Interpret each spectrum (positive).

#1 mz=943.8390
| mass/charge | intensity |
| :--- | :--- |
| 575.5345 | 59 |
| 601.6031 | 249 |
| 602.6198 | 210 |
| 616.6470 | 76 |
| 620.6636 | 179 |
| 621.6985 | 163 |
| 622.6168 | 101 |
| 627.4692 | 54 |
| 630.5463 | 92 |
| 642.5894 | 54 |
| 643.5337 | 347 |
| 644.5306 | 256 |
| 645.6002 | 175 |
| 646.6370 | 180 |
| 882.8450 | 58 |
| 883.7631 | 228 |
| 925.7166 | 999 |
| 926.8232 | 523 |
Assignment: Best ion formula, uncertain: C59H111N2O6+. Another ion of the same compound would help confirm this. Retention time: 28.2 min.

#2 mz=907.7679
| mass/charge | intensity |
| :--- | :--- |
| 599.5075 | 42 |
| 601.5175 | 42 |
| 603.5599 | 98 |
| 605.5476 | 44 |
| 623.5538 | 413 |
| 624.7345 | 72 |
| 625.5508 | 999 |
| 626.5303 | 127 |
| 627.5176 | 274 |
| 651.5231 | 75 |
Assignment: Best ion formula, uncertain: C57H104NaO6+. Retention time: 28.2 min.
Annotated peaks: m/z 625.5508 C40H74NaO3+ | m/z 601.5175 C39H69O4+

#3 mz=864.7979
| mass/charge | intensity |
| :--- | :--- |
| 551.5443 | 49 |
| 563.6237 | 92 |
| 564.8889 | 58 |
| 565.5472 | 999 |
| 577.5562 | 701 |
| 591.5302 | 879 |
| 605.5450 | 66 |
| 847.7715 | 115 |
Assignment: Best ion formula, uncertain: C54H106NO6+. This scan alone may not settle the call. Retention time: 28.2 min.

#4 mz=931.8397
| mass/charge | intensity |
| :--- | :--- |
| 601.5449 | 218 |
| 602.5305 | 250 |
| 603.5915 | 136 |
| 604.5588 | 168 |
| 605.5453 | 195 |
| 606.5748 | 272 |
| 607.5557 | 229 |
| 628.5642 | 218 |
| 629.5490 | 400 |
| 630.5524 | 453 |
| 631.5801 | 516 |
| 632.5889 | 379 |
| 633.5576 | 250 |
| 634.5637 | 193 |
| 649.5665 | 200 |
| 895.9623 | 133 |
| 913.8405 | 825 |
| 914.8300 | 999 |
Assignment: Best ion formula, uncertain: C58H111N2O6+. Another ion of the same compound would help confirm this. Retention time: 28.3 min.

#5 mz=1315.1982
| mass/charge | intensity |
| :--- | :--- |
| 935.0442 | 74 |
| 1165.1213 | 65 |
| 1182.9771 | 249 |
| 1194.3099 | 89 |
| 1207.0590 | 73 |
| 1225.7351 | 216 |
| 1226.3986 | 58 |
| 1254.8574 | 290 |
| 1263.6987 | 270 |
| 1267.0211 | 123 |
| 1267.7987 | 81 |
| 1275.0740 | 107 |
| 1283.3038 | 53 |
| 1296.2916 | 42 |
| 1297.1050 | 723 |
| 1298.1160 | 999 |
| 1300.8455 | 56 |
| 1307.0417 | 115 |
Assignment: Ion formula C90H156NO4+; adduct and structure open. Another ion of the same compound would help confirm this. Much of the strong signal is not assigned to this ion. Retention time: 28.4 min.

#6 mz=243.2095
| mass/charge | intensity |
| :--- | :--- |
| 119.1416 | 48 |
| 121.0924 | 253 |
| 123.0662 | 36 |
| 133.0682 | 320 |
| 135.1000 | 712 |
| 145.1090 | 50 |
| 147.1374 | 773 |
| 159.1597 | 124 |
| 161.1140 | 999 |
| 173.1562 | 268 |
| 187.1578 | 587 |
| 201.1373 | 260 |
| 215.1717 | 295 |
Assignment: Ion formula C18H27+; adduct and structure open. This scan alone may not settle the call. Much of the strong signal is not assigned to this ion. Retention time: 28.4 min.

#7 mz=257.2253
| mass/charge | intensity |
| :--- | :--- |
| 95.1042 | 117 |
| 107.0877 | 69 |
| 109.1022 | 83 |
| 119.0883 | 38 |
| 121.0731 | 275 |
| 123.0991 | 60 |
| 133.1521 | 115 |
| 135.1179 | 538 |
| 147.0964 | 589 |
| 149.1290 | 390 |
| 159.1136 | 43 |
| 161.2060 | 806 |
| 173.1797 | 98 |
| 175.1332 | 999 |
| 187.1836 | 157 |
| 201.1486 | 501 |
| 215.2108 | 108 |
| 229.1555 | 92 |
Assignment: Ion formula C19H29+; adduct and structure open. This scan alone may not settle the call. Much of the strong signal is not assigned to this ion. Retention time: 28.4 min.

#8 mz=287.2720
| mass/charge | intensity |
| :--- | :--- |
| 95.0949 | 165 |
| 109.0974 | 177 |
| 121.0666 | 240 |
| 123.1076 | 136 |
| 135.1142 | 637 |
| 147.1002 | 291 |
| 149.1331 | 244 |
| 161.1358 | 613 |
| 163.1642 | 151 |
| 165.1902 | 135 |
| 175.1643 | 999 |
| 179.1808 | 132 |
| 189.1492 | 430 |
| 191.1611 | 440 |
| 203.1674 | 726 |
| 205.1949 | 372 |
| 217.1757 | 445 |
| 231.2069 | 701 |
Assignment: Ion formula C21H35+; adduct and structure open. This scan alone may not settle the call. Much of the strong signal is not assigned to this ion. Retention time: 28.4 min.

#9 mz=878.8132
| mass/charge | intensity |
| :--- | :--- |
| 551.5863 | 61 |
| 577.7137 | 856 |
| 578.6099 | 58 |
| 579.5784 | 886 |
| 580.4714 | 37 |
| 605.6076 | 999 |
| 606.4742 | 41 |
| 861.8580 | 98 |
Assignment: Best ion formula, uncertain: C55H108NO6+. Retention time: 28.5 min.

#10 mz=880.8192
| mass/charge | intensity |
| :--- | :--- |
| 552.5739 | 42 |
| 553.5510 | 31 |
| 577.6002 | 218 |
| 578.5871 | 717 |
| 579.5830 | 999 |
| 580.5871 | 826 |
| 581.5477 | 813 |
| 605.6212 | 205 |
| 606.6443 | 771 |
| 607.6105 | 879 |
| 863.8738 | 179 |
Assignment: Best ion formula, uncertain: C55H108NO6+. The selected precursor is its M+2 isotope peak. Retention time: 28.5 min.

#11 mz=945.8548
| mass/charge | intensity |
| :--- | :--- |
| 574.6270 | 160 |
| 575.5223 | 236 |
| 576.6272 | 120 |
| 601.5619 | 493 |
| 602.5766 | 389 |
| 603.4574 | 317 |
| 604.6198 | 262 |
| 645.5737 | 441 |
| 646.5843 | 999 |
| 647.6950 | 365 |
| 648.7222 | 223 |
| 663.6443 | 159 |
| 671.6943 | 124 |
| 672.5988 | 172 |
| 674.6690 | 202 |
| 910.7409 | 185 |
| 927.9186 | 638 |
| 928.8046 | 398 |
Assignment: Best ion formula, uncertain: C59H113N2O6+. Another ion of the same compound would help confirm this. Confidence 0.80. Retention time: 28.5 min.
Annotated peaks: m/z 645.5737 C37H77N2O6+ | m/z 575.5223 C34H71O6+ | m/z 574.6270 C40H80N+

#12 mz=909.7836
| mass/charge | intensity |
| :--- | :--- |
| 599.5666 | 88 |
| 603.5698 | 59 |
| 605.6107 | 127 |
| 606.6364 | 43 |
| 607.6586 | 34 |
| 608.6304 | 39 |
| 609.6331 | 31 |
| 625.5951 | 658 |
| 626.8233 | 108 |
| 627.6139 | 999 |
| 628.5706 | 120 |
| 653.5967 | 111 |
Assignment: Ion formula C57H106NaO6+; adduct and structure open. This scan alone may not settle the call. Retention time: 28.5 min.

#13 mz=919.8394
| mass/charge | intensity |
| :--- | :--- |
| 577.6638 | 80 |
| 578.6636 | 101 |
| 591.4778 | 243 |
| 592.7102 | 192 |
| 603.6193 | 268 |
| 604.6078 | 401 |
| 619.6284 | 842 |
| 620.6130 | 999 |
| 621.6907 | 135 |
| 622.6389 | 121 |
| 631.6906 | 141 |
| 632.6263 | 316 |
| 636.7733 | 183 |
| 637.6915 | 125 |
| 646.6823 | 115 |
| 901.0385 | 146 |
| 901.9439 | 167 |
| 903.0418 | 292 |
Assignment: Best ion formula, uncertain: C57H111N2O6+. Another ion of the same compound would help confirm this. Retention time: 28.5 min.

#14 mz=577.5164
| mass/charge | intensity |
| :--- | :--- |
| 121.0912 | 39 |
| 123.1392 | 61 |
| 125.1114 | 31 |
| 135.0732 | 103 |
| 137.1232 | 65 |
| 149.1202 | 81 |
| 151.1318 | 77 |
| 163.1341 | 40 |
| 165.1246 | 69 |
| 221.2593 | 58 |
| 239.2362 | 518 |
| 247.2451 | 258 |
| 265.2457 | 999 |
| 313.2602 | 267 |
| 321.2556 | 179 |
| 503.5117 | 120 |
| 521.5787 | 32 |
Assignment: Best ion formula, uncertain: C37H69O4+. This scan alone may not settle the call. Retention time: 28.6 min.

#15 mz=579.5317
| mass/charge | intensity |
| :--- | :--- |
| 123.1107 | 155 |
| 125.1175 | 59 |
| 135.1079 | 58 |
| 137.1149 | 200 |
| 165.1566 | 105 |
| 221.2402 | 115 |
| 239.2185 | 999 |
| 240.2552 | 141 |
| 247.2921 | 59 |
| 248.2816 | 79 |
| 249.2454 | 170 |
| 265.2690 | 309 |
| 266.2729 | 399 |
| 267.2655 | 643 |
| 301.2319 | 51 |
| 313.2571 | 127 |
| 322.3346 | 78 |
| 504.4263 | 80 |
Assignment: Ion formula C37H71O4+; adduct and structure open. This scan alone may not settle the call. Retention time: 28.6 min.

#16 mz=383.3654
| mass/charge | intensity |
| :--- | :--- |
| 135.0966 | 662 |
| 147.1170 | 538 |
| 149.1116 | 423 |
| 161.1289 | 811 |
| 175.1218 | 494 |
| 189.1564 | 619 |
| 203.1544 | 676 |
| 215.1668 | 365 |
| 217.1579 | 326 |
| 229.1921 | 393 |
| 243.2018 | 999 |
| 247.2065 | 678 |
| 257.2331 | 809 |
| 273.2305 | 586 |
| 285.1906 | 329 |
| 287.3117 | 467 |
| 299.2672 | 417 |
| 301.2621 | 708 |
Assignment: Ion formula C28H47+; adduct and structure open. This scan alone may not settle the call. Much of the strong signal is not assigned to this ion. Retention time: 28.6 min.

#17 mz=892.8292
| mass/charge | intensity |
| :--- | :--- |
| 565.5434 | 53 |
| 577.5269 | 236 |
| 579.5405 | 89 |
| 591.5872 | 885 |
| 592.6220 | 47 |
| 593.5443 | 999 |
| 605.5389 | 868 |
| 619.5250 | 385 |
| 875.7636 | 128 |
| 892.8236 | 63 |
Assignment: Ion formula C56H110NO6+; adduct and structure open. Retention time: 28.7 min.

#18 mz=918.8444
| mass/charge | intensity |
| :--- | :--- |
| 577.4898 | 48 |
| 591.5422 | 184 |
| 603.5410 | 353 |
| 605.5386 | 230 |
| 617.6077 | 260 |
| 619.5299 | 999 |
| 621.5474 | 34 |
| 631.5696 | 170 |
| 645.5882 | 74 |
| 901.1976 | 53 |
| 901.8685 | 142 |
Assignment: Ion formula C58H112NO6+; adduct and structure open. Class: Glycerolipids. This scan alone may not settle the call. Confidence 0.96. Retention time: 28.7 min.
Annotated peaks: m/z 619.5299 C39H71O5+

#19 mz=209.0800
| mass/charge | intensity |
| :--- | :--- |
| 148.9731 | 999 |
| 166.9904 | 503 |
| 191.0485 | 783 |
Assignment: Best ion formula, uncertain: C11H13O4+. Much of the strong signal is not assigned to this ion. Retention time: 28.7 min.

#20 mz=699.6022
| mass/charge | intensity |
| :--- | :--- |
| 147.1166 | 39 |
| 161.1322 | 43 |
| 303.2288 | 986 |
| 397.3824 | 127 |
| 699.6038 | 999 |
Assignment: Likely SE 29:1/18:2, CCCCCC=CCC=CCCCCCCCC(=O)OC1CCC2(C)C(=CCC3C2CCC2(C)C(C(C)CCC(CC)C(C)C)CCC32)C1 or a close isomer (C47H80O2, [M+Na]+). Class: Steroids and steroid derivatives. Confidence 0.79. Retention time: 28.8 min.
Annotated peaks: m/z 699.6038 C47H80NaO2+ precursor | m/z 397.3824 C29H49+ | m/z 303.2288 C18H32NaO2+ | m/z 161.1322 C12H17+
Candidates for C47H80O2 [M+Na]+, with the chance of each: SE 29:1/18:2, CCCCCC=CCC=CCCCCCCCC(=O)OC1CCC2(C)C(=CCC3C2CCC2(C)C(C(C)CCC(CC)C(C)C)CCC32)C1: 0.79 | none of these: 0.21

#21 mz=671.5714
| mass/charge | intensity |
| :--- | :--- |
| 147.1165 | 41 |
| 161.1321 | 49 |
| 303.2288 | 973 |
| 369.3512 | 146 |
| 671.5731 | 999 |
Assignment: A weak lead: CE 18:2, C45H76O2, [M+Na]+. Confidence 0.58. Retention time: 28.8 min.
Annotated peaks: m/z 671.5731 C45H76NaO2+ precursor | m/z 369.3512 C27H45+ | m/z 303.2288 C18H32NaO2+ | m/z 161.1321 C12H17+ | m/z 147.1165 C11H15+

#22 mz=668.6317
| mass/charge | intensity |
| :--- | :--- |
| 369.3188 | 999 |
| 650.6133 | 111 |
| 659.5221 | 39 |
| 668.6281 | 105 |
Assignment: Ion formula C45H82NO2+; adduct and structure open. This scan alone may not settle the call. Retention time: 28.9 min.

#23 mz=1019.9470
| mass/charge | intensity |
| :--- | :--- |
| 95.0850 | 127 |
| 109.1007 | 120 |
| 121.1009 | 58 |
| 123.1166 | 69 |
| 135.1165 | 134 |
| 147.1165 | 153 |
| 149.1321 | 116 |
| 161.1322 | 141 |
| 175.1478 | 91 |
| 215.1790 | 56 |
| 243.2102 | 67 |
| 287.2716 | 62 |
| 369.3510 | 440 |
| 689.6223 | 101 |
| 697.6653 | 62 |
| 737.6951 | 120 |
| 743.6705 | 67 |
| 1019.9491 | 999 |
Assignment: Ion C72H123O2+, likely [M+H]+ of C72H122O2; structure open. This scan alone may not settle the call. Confidence 0.71. Retention time: 28.9 min.
Annotated peaks: m/z 1019.9491 C72H123O2+ precursor | m/z 743.6705 C52H87O2+ | m/z 737.6951 C54H89+ | m/z 697.6653 C51H85+ | m/z 689.6223 C48H81O2+ | m/z 369.3510 C27H45+ | m/z 287.2716 C21H35+ | m/z 243.2102 C18H27+ | m/z 215.1790 C16H23+ | m/z 175.1478 C13H19+ | m/z 161.1322 C12H17+ | m/z 149.1321 C11H17+ | m/z 147.1165 C11H15+ | m/z 135.1165 C10H15+ | m/z 123.1166 C9H15+ | m/z 121.1009 C9H13+ | m/z 109.1007 C8H13+ | m/z 95.0850 C7H11+
Candidates for C72H122O2 [M+H]+, with the chance of each: CC(C)CCCC(C)C1CCC2C3CC=C4CC(CCCCCCCCC=CCCCCCCCC(=O)OC5CCC6(C)C(=CCC7C6CCC6(C)C(C(C)CCCC(C)C)CCC76)C5)CCC4(C)C3CCC12C: 0.25 | none of these: 0.75

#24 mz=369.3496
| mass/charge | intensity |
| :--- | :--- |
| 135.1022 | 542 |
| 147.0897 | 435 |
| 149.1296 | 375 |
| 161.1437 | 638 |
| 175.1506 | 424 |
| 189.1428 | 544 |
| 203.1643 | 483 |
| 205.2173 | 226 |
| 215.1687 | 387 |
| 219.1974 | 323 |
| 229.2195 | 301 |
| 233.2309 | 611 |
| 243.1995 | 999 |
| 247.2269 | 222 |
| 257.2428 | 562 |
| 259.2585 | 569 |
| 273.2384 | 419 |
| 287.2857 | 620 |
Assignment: Ion formula C27H45+; adduct and structure open. This scan alone may not settle the call. Much of the strong signal is not assigned to this ion. Retention time: 28.9 min.

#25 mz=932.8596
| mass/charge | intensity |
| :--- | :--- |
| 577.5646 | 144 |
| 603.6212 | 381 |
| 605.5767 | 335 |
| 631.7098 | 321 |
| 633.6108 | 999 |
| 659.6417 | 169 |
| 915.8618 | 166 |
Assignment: Best ion formula, uncertain: C59H114NO6+. This scan alone may not settle the call. Retention time: 28.9 min.

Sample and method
Organism or sample type: Homo sapiens
Mass spectrometer: LTQ Velos ETD
Method: LC-MS/MS lipidomics positive mode
Material: blood plasma
Clinical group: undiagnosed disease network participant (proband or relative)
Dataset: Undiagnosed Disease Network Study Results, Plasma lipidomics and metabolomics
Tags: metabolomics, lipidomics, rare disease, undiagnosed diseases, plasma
